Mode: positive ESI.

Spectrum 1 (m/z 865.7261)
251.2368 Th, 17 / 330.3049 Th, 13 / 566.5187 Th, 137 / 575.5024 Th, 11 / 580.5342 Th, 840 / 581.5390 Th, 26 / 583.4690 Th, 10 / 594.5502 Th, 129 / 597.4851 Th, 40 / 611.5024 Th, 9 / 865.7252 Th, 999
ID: Ion formula C54H98NaO6+; adduct and structure open. Another ion of the same compound would help confirm this. The spectrum may be mixed. Retention 11.8 min. Energy setting: 23.

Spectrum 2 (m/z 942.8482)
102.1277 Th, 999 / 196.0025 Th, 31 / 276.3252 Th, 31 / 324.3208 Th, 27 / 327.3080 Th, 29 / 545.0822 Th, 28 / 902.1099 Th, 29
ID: Ion formula probably C60H112NO6+. Estimated probability 0.81. Retention 11.7 min. Energy setting: 23.

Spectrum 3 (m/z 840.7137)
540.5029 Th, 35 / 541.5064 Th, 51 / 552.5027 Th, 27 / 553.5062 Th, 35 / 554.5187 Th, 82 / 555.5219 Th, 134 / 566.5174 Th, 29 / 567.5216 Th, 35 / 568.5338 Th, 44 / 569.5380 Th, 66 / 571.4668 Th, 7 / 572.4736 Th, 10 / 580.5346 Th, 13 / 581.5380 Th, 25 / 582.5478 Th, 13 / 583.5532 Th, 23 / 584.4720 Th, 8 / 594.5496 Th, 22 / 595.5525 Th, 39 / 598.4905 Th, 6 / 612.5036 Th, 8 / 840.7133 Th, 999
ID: Ion formula probably C52H96NaO6+. What was isolated is the M+1 isotope of that ion. The spectrum may be mixed. Retention 11.7 min. Energy setting: 23.

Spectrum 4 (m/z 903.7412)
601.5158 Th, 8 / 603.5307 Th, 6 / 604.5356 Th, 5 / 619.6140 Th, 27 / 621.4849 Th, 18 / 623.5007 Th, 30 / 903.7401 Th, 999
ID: Likely formula C57H100O6 ([M+Na]+, ion C57H100NaO6+). Class: Glycerolipids. Estimated probability 0.80. Retention 11.8 min. Energy setting: 23.
Peak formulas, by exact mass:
903.7401 C57H100NaO6+ (precursor)
623.5007 C39H68NaO4+
621.4849 C39H66NaO4+
603.5307 C37H72NaO4+
601.5158 C37H70NaO4+

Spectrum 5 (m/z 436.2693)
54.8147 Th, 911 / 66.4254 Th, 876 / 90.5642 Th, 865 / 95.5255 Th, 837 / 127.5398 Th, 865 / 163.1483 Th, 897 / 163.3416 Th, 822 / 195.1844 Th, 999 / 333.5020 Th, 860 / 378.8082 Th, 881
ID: Ion formula probably C24H38NO6+. A better scan would help confirm this. Some main peaks are unassigned, so the spectrum may be mixed. Retention 11.8 min. Energy setting: 23.

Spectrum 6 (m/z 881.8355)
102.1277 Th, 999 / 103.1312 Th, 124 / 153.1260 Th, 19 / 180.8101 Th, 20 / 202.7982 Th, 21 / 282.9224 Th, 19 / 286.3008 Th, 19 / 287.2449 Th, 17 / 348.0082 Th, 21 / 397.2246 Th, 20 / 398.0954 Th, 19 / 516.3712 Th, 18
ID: Ion formula probably C55H110NO6+. What was isolated is the M+1 isotope of that ion. Estimated probability 0.90. Retention 11.7 min. Energy setting: 23.

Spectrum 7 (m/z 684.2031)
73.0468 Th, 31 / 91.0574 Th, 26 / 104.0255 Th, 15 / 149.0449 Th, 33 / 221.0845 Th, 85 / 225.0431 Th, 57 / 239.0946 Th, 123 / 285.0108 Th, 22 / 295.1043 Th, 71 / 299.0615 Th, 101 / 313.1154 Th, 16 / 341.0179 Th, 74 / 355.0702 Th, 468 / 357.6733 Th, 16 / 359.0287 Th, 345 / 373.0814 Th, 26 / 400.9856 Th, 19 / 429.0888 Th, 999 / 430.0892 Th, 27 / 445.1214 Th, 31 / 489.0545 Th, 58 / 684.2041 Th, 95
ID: Reads as siloxane background ion. Estimated probability 0.95. Retention 11.7 min. Energy setting: 23.

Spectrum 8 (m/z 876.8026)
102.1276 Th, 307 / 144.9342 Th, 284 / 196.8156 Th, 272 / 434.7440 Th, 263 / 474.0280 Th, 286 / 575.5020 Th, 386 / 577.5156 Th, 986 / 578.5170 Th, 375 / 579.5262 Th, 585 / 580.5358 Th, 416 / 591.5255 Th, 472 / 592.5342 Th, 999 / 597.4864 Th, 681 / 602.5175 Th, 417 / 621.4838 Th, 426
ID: Ion formula probably C55H106NO6+. A better scan would help confirm this. Retention 11.7 min. Energy setting: 23.

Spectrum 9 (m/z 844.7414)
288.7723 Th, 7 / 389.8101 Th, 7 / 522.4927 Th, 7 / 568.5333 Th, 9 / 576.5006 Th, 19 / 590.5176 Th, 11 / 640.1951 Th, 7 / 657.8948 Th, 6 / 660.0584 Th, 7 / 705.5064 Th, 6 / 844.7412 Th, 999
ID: Ion formula probably C53H98NO6+. A better scan would help confirm this. Retention 11.7 min. Energy setting: 23.

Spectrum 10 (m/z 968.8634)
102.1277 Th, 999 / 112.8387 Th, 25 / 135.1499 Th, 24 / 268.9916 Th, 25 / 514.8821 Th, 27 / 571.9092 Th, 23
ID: Ion formula probably C62H114NO6+. Estimated probability 0.74. Retention 11.8 min. Energy setting: 23.

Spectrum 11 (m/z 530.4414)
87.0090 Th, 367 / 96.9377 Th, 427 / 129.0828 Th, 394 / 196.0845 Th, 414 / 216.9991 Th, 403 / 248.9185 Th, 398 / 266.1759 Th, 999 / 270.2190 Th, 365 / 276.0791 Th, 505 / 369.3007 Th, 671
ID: Ion formula probably C30H60NO6+. Retention 11.8 min. Energy setting: 23.

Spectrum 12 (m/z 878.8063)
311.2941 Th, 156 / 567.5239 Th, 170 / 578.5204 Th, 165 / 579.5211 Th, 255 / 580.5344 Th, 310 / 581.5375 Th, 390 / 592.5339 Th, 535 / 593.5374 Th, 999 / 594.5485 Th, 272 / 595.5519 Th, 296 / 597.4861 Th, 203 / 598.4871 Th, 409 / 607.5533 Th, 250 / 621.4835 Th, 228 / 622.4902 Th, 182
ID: Ion formula probably C55H106NO6+. What was isolated is the M+2 isotope of that ion. The spectrum may be mixed. Retention 11.7 min. Energy setting: 23.

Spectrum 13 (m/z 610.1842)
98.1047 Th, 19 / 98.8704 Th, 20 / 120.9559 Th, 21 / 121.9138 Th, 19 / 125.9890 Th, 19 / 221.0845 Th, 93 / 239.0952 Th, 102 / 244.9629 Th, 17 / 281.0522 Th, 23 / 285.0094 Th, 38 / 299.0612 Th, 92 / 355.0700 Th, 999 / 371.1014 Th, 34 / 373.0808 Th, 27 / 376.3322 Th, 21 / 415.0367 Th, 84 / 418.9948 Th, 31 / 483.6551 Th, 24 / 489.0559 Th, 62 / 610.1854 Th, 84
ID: Reads as siloxane background ion. Estimated probability 0.95. Retention 11.7 min. Energy setting: 23.

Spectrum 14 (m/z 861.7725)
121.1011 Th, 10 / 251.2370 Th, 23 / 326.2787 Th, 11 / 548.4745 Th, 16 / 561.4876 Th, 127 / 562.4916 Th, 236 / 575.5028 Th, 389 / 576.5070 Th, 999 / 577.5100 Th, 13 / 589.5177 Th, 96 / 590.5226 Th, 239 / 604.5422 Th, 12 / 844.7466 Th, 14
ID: Ion formula C54H102NO6+; adduct and structure open. What was isolated is the M+1 isotope of that ion. Retention 11.8 min. Energy setting: 23.

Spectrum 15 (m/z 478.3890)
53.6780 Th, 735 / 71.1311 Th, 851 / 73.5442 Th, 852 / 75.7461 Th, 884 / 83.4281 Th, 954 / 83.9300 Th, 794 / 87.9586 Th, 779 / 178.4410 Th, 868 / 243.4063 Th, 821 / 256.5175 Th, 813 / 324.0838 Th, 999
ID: Ion formula probably C29H52NO4+. Some main peaks are unassigned, so the spectrum may be mixed. The spectrum may be mixed. Retention 11.7 min. Energy setting: 23.

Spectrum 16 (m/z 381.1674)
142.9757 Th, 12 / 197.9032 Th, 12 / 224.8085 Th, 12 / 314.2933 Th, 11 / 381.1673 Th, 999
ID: Ion formula probably C21H26NaO5+. Another ion of the same compound would help confirm this. Retention 11.7 min. Energy setting: 23.

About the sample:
Organism: Homo sapiens
Mass spectrometer: Thermo Orbitrap Exploris 240
Preparation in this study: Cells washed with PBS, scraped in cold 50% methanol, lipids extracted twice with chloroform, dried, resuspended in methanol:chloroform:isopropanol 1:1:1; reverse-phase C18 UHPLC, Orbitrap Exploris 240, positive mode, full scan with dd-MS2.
Run details: time: 72 hours post infection; material: cultured fibroblast cells; strain: HFF-hTERT fibroblasts; treatment: HCMV infection (TB40/E-GFP); sample source: Primary human fibroblast cells (HFF)
Study: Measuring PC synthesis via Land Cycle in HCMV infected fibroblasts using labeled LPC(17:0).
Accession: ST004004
